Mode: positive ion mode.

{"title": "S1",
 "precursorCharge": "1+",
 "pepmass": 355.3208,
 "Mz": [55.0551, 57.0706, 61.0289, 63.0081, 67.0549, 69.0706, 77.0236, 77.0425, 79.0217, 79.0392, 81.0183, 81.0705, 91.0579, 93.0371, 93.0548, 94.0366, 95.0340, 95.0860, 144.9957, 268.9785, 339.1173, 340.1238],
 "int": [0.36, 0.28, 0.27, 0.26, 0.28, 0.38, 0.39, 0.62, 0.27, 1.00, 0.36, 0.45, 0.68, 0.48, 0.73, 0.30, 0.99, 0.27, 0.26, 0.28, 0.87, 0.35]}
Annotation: Tentative composition C22H43O3+. Much of the strong signal is not assigned to this ion. tR 14.8 min. Energy setting: 55.

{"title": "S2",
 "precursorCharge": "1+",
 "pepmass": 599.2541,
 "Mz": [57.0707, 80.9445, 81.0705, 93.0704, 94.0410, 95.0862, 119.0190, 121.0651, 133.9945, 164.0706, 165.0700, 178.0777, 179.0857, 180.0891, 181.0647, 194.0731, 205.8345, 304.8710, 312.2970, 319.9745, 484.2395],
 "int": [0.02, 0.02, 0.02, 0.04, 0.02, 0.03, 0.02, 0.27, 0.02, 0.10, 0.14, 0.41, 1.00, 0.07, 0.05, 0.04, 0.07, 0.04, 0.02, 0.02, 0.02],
 "ion": ["", "", "", "C7H9+", "", "", "", "C8H9O+", "", "C9H10NO2+", "C13H9+", "C14H10+•", "C14H11+", "", "C13H9O+", "", "", "", "", "", ""]}
Annotation: Tentative composition C38H35N2O5+. tR 14.9 min. Energy setting: 55.
Possible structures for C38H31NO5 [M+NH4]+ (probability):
  0.13 O=C(NCCc1ccc(OC(=O)OCC2c3ccccc3-c3ccccc32)cc1)OCC1c2ccccc2-c2ccccc21 (in silico)
  0.87 something else

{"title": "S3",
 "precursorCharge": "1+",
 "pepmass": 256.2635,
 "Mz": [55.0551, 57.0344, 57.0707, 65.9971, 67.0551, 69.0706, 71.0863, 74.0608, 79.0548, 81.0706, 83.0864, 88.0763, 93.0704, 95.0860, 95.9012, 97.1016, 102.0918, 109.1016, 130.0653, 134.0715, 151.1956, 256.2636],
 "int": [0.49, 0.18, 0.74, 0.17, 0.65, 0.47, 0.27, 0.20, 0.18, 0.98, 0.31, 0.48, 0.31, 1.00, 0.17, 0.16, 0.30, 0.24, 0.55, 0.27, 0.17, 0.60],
 "ion": ["C4H7+", "C3H5O+ (loss of C13H29N)", "C4H9+ (loss of C12H25NO)", "", "C5H7+ (loss of C11H27NO)", "C5H9+ (loss of C11H25NO)", "C5H11+ (loss of C11H23NO)", "C3H8NO+ (loss of C13H26)", "C6H7+ (loss of C10H27NO)", "C6H9+ (loss of C10H25NO)", "C6H11+ (loss of C10H23NO)", "C4H10NO+ (loss of C12H24)", "C7H9+ (loss of C9H25NO)", "C7H11+ (loss of C9H23NO)", "", "C7H13+ (loss of C9H21NO)", "C5H12NO+ (loss of C11H22)", "C8H13+ (loss of C8H21NO)", "", "", "", "C16H34NO+ (precursor)"]}
Annotation: Tentatively Palmitamide, CCCCCCCCCCCCCCCC(N)=O or a related isomer (C16H33NO, [M+H]+). tR 14.7 min. Energy setting: 55.
Possible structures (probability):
  0.39 Palmitamide, CCCCCCCCCCCCCCCC(N)=O as [M+H]+
  0.04 hexadec-11-en-2-one, CCCCC=CCCCCCCCCC(C)=O as [M+NH4]+
  0.57 something else

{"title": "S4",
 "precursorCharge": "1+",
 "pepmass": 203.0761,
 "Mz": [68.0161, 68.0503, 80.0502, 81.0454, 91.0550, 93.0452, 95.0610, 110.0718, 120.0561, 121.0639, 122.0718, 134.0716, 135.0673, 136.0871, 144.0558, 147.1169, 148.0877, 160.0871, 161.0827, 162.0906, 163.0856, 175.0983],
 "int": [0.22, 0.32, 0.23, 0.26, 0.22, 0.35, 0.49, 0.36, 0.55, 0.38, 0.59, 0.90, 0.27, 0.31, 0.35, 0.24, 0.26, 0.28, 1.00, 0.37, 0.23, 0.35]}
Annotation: Small ions: 136.0871 C7H10N3+. No formula scored well. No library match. tR 14.8 min. Energy setting: 55.

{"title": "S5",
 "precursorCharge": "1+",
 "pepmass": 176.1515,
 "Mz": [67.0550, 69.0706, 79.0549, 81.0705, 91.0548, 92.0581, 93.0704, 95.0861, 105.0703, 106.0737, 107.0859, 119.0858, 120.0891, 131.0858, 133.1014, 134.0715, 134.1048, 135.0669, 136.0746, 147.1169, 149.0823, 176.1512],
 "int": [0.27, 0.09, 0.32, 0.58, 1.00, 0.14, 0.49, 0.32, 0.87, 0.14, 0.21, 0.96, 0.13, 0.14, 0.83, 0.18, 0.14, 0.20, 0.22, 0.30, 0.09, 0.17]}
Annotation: No formula scored well. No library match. tR 14.8 min. Energy setting: 55.

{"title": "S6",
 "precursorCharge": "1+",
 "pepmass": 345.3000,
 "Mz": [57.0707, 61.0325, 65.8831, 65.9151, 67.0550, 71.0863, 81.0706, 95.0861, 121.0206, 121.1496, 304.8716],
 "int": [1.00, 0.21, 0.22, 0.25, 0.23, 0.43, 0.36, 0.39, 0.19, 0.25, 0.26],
 "ion": ["C4H9+", "", "", "", "C5H7+", "C5H11+", "C6H9+", "C7H11+", "", "", ""]}
Annotation: A weak lead: MG 17:0, C20H40O4, [M+H]+. tR 14.7 min. Energy setting: 55.

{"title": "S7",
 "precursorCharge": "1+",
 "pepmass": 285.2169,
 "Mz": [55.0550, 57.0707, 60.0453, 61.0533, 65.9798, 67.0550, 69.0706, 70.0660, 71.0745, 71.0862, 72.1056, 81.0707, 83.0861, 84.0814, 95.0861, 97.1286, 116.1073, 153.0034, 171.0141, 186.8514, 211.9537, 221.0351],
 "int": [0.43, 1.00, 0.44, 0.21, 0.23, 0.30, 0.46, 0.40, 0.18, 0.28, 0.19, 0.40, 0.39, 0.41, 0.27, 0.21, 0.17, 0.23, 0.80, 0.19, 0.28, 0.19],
 "ion": ["C4H7+", "C4H9+", "C2H6NO+", "", "", "C5H7+", "C5H9+", "C4H8N+", "", "C5H11+", "", "C6H9+", "C6H11+", "C5H10N+", "C7H11+ (loss of C8H18N2O3)", "", "C6H14NO+ (loss of C9H15NO2)", "", "", "", "", ""]}
Annotation: Tentative composition C15H29N2O3+. This ion alone may not settle the call. tR 14.8 min. Energy setting: 55.

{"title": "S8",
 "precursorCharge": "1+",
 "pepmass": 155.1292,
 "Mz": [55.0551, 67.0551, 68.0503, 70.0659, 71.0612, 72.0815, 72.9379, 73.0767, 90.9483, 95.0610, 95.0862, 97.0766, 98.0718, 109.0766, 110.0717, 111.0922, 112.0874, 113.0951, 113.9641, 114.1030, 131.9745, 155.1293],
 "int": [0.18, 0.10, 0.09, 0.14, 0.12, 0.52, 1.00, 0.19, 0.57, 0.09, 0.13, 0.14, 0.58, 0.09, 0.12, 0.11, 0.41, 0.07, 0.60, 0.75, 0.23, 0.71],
 "ion": ["C4H7+ (loss of C3H8N4)", "C5H7+ (loss of C2H8N4)", "C4H6N+ (loss of C3H9N3)", "C4H8N+ (loss of C3H7N3)", "C3H7N2+ (loss of C4H8N2)", "C4H10N+ (loss of C3H5N3)", "", "C3H9N2+ (loss of C4H6N2)", "", "C5H7N2+ (loss of C2H8N2)", "", "C5H9N2+ (loss of C2H6N2)", "C4H8N3+ (loss of C3H7N)", "C6H9N2+ (loss of CH6N2)", "C5H8N3+ (loss of C2H7N)", "C6H11N2+ (loss of CH4N2)", "C5H10N3+ (loss of C2H5N)", "", "", "C5H12N3+ (loss of C2H3N)", "", "C7H15N4+ (precursor)"]}
Annotation: Composition C7H15N4+; not identified further. tR 14.9 min. Energy setting: 55.

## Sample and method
Organism: Bacteroides thetaiotaomicron
Instrument: Thermo Q-Exactive HF
Method: Fmoc-derivatization-LC-HRMS
Strain: ATCC 29148
Material: microbial cells
Treatment: 13C-labelled inulin tracer
Time: 24 h
Sample: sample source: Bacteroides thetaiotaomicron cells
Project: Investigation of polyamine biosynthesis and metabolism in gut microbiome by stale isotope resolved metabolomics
